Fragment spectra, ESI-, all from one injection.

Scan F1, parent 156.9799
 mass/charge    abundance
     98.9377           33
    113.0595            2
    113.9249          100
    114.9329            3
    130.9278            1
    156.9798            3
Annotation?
Likely inorganic or metal-containing ion. Retention 1.5 min. Energy setting: 21.5.

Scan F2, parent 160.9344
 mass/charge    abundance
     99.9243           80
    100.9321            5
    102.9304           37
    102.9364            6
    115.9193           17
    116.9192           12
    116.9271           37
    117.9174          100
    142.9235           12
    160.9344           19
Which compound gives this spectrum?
Likely inorganic or metal-containing ion. The spectrum may be mixed. Retention 1.5 min. Energy setting: 21.5.

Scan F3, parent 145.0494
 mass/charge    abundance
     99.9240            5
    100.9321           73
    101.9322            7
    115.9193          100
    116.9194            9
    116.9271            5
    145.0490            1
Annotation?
Likely inorganic or metal-containing ion. The spectrum may be mixed. Retention 1.5 min. Energy setting: 21.5.

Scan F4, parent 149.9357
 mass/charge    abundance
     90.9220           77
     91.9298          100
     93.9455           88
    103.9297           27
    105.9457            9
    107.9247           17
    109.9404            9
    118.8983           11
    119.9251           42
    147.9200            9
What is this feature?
Likely inorganic or metal-containing ion. Retention 1.5 min. Energy setting: 21.5.

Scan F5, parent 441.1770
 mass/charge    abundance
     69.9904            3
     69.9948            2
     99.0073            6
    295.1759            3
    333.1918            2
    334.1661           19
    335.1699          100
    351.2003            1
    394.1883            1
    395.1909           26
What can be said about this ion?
Tentative composition C21H29O10-. This scan alone may not settle the call. The spectrum may be mixed. Retention 1.5 min. Energy setting: 21.5.

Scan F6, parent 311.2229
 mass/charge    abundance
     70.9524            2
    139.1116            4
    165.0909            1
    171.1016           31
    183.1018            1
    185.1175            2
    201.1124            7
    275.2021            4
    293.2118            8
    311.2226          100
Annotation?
Ion C18H31O4-, likely [M-H]- of C18H32O4; structure open. This scan alone may not settle the call. Retention 1.5 min. Energy setting: 21.5.
Assigned peaks: 171.1016: C9H15O3-; 185.1175: C10H17O3-; 201.1124: C10H17O4-; 275.2021: C18H27O2- loss of 2 H2O; 293.2118: C18H29O3- loss of H2O; 311.2226: precursor

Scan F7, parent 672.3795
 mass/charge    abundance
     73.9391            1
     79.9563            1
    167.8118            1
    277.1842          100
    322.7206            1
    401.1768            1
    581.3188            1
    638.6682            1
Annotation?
Formula candidates: C30H58NO15- (63% of fragment height). Retention 1.5 min. Energy setting: 21.5.

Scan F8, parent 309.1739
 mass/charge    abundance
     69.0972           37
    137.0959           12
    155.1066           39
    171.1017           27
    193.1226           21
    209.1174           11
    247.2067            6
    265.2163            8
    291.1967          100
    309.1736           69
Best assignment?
Tentative composition C14H29O5S-. This spectrum alone may not be enough to confirm it. The spectrum may be mixed. Retention 1.5 min. Energy setting: 21.5.

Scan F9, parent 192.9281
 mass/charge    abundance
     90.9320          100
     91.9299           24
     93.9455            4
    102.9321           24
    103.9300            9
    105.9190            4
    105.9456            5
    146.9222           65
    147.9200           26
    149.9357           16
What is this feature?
Likely inorganic or metal-containing ion. Retention 1.5 min. Energy setting: 21.5.

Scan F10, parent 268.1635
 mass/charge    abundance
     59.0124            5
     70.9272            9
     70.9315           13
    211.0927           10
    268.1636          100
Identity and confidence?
Tentative composition C15H23O4-. The selected precursor is its M+1 isotope peak. Retention 1.5 min. Energy setting: 21.5.

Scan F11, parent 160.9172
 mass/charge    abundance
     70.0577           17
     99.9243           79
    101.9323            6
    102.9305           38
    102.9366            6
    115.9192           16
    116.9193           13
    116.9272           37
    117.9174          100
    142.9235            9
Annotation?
Likely inorganic or metal-containing ion. The spectrum may be mixed. Retention 1.5 min. Energy setting: 21.5.

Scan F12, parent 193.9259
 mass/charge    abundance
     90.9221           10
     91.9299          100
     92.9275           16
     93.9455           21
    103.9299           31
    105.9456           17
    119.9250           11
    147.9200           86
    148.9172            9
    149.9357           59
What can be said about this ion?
Likely inorganic or metal-containing ion. Retention 1.5 min. Energy setting: 21.5.

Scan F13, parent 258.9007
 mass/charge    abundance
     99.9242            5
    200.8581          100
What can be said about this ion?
Likely inorganic or metal-containing ion. This scan alone may not settle the call. Retention 1.5 min. Energy setting: 21.5.

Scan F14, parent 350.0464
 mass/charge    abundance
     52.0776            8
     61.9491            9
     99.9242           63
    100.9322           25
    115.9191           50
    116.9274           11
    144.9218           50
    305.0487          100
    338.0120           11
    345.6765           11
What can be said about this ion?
Likely inorganic or metal-containing ion. Retention 1.5 min. Energy setting: 21.5.

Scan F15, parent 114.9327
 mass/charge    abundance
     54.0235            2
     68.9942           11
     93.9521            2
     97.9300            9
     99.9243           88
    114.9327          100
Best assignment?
Likely inorganic or metal-containing ion. This scan alone may not settle the call. Retention 1.5 min. Energy setting: 21.5.

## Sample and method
Organism or sample type: Solanum lycopersicum
Instrument: Thermo Q Exactive Plus Orbitrap
Treatment: hypoxia (48 h waterlogging)
Material: roots
Extract: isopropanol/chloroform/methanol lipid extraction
Strain: Moneymaker
Method: C30 reversed phase, negative mode
Sample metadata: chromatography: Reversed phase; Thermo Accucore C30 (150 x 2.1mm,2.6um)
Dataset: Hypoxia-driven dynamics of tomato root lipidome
